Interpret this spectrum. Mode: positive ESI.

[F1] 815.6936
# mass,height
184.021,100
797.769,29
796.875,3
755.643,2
Best ion formula, uncertain: C47H96N2O6P+. Much of the strong signal is not assigned to this ion. RT 4488 s.

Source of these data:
Source: Mus musculus
Mass spectrometer: LTQ Orbitrap Velos
Sample metadata: method: lipidomics LC-MS/MS positive mode, LTQ Orbitrap Velos; material: lung; time: 2 days
Dataset: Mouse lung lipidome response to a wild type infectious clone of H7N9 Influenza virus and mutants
